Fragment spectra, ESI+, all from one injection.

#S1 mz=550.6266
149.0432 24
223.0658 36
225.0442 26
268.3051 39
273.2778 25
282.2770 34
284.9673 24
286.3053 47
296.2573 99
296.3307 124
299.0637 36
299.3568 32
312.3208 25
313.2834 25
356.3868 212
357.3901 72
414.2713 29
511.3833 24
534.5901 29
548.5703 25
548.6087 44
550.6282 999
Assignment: Ion formula probably C38H80N+. tR 9.5 min.

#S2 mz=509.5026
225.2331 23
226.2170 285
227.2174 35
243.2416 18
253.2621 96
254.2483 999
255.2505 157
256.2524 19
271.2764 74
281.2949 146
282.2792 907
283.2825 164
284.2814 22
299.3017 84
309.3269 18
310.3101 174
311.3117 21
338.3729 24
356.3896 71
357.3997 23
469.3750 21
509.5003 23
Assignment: [M+H]+ of C32H64N2O2; a weak lead is N-[2-(tetradecanoylamino)ethyl]hexadecanamide, CCCCCCCCCCCCCCCC(=O)NCCNC(=O)CCCCCCCCCCCCC or something close to it. Likely class: Fatty Acyls. (p = 0.50). tR 9.7 min.
Ranked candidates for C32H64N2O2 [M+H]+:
N-[2-(tetradecanoylamino)ethyl]hexadecanamide, CCCCCCCCCCCCCCCC(=O)NCCNC(=O)CCCCCCCCCCCCC 50%
none of these 50%
Fragment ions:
226.2170 = C14H28NO+
254.2483 = C16H32NO+
271.2764 = C16H35N2O+
281.2949 = C18H37N2+
282.2792 = C18H36NO+
310.3101 = C20H40NO+
356.3896 = C23H50NO+

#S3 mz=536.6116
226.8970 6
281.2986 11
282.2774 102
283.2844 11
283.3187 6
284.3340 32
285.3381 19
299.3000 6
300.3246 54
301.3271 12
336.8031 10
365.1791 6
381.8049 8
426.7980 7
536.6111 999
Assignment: Likely siloxane background ion. A better scan would help confirm this. (p = 0.90). tR 9.4 min.

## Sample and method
Instrument: impact
Run type: blank
Title: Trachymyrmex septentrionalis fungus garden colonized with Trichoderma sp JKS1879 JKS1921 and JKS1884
